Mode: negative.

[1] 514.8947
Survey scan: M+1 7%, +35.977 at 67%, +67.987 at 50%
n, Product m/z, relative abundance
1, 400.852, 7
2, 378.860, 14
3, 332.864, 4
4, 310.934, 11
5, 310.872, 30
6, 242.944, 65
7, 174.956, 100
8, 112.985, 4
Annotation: Reads as inorganic or metal-containing ion. (p = 0.80). Retention 1417 s. CE 25.

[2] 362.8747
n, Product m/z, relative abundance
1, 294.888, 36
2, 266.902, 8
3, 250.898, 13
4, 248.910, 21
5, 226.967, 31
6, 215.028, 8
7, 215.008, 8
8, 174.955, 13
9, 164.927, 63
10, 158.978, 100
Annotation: Reads as inorganic or metal-containing ion. (p = 0.80) The spectrum may be mixed. Retention 1418 s. CE 25.

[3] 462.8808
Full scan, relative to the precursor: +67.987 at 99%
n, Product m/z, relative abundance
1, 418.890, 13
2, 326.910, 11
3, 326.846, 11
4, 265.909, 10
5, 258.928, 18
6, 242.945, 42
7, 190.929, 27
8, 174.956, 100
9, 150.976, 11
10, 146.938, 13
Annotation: Reads as inorganic or metal-containing ion. (p = 0.80). Retention 1418 s. CE 25.

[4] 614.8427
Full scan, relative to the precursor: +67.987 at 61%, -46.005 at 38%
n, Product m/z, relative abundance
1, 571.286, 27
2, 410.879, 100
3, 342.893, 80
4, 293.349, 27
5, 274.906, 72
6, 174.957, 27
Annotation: Reads as inorganic or metal-containing ion. (p = 0.80). Retention 1418 s. CE 25.

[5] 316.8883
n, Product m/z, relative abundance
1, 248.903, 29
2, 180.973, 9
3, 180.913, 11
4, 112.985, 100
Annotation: Reads as inorganic or metal-containing ion. (p = 0.80) The spectrum may be mixed. Retention 1419 s. CE 25.

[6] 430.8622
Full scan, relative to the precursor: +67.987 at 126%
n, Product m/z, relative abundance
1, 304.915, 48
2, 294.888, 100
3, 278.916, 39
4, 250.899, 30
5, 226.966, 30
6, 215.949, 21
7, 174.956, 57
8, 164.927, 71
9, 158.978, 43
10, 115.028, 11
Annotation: Reads as inorganic or metal-containing ion. (p = 0.80). Retention 1419 s. CE 25.

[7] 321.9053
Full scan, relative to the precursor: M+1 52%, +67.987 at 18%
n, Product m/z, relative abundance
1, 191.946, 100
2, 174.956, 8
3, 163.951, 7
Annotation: Reads as inorganic or metal-containing ion. (p = 0.80). Retention 1419 s. CE 25.

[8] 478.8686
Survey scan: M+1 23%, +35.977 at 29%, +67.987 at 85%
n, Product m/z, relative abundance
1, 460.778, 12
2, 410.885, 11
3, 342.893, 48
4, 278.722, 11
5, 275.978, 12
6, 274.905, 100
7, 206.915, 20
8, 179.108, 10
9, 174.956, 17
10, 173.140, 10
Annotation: Reads as inorganic or metal-containing ion. (p = 0.80). Retention 1420 s. CE 25.

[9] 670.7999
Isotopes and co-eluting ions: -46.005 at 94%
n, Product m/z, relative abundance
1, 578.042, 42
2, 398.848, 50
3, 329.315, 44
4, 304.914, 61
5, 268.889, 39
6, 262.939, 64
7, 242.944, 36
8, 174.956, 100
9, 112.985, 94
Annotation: Reads as inorganic or metal-containing ion. (p = 0.65). Retention 1420 s. CE 25.

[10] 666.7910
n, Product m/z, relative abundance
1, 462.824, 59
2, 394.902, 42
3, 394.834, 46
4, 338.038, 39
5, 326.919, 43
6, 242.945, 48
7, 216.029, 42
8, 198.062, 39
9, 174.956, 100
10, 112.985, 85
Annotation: Reads as inorganic or metal-containing ion. (p = 0.65) The spectrum may be mixed. Retention 1420 s. CE 25.

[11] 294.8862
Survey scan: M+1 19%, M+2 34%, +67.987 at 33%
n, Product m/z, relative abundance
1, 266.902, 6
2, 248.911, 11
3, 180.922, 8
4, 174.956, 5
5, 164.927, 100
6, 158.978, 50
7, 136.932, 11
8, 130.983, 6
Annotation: Reads as inorganic or metal-containing ion. (p = 0.80). Retention 1422 s. CE 25.

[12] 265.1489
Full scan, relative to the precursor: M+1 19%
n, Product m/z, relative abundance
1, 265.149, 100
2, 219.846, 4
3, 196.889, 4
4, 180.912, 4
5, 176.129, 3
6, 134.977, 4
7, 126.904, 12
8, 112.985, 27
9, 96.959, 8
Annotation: Reads as inorganic or metal-containing ion. (p = 0.80). Retention 1422 s. CE 25.

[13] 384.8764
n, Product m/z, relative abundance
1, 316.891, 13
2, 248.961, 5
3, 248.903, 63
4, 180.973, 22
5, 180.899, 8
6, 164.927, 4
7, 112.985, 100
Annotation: Reads as inorganic or metal-containing ion. (p = 0.80) The spectrum may be mixed. Retention 1422 s. CE 25.

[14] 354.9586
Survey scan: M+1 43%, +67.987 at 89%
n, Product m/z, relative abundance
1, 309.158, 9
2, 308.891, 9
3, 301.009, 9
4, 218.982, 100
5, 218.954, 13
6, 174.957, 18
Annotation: Reads as inorganic or metal-containing ion. (p = 0.80). Retention 1422 s. CE 25.

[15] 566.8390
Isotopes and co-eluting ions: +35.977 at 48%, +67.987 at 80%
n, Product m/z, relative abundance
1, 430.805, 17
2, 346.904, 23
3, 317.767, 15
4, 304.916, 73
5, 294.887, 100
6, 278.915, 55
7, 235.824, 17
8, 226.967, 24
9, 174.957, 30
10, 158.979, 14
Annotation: Reads as inorganic or metal-containing ion. (p = 0.80). Retention 1423 s. CE 25.

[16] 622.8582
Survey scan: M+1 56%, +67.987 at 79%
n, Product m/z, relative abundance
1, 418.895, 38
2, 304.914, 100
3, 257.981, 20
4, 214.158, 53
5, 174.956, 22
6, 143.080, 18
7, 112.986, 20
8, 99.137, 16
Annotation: Reads as inorganic or metal-containing ion. (p = 0.65). Retention 1423 s. CE 25.

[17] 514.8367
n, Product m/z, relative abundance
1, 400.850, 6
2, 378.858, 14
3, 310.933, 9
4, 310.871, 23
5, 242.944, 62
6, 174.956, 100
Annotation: Reads as inorganic or metal-containing ion. (p = 0.80) The spectrum may be mixed. Retention 1423 s. CE 25.

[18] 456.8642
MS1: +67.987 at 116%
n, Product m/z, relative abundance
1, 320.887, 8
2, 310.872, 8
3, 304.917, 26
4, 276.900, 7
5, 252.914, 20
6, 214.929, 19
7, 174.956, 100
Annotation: Reads as inorganic or metal-containing ion. (p = 0.80). Retention 1424 s. CE 25.

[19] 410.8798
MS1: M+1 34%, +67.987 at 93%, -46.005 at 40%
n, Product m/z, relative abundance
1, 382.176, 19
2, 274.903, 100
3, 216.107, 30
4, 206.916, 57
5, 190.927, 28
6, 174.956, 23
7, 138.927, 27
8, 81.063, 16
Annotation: Reads as inorganic or metal-containing ion. (p = 0.80). Retention 1424 s. CE 25.

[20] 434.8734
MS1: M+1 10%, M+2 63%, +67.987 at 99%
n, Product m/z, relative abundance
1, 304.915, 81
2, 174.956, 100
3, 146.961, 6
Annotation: Reads as inorganic or metal-containing ion. (p = 0.80). Retention 1425 s. CE 25.

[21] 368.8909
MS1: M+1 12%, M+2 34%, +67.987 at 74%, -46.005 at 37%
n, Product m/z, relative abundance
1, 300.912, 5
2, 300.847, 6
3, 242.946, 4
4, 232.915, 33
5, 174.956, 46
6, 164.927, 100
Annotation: Reads as inorganic or metal-containing ion. (p = 0.80). Retention 1425 s. CE 25.

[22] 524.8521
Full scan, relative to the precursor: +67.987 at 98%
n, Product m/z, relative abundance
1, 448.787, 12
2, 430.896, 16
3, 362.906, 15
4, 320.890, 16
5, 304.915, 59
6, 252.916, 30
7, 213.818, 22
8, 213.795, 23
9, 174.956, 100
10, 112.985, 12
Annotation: Reads as inorganic or metal-containing ion. (p = 0.80). Retention 1426 s. CE 25.

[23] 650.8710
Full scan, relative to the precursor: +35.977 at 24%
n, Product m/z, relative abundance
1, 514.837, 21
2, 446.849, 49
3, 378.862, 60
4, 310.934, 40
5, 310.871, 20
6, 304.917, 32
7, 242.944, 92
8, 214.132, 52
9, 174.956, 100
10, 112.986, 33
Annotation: Reads as inorganic or metal-containing ion. (p = 0.80). Retention 1427 s. CE 25.

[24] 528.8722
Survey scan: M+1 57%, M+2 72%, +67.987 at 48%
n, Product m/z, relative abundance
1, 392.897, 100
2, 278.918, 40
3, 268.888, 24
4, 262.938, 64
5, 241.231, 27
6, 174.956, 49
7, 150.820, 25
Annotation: Reads as inorganic or metal-containing ion. (p = 0.80). Retention 1427 s. CE 25.

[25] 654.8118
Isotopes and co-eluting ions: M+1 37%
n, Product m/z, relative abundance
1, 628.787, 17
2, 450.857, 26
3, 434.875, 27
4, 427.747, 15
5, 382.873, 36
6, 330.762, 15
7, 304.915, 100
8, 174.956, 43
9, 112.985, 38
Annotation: Reads as inorganic or metal-containing ion. (p = 0.80). Retention 1428 s. CE 25.

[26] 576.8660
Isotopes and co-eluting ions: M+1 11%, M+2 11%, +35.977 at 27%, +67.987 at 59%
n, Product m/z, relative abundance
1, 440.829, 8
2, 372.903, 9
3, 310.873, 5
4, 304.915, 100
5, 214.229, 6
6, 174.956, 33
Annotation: Reads as inorganic or metal-containing ion. (p = 0.80). Retention 1428 s. CE 25.

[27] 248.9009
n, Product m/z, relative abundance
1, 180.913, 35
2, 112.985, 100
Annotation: Reads as inorganic or metal-containing ion. (p = 0.80) The spectrum may be mixed. Retention 1428 s. CE 25.

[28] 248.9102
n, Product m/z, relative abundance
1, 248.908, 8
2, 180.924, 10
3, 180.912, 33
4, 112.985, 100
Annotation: Reads as inorganic or metal-containing ion. (p = 0.80) The spectrum may be mixed. Retention 1428 s. CE 25.

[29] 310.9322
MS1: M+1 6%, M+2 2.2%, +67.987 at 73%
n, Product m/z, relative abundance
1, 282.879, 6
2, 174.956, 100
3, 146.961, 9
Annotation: Reads as inorganic or metal-containing ion. (p = 0.80). Retention 1429 s. CE 25.

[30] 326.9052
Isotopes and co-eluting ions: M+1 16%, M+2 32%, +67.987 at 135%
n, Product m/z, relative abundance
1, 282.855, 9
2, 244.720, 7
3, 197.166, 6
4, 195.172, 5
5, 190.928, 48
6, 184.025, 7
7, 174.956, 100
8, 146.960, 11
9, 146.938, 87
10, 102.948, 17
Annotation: Reads as inorganic or metal-containing ion. (p = 0.80). Retention 1429 s. CE 25.

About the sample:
Source: Homo sapiens
Acquired on: ABI Sciex 6600 TripleTOF
Run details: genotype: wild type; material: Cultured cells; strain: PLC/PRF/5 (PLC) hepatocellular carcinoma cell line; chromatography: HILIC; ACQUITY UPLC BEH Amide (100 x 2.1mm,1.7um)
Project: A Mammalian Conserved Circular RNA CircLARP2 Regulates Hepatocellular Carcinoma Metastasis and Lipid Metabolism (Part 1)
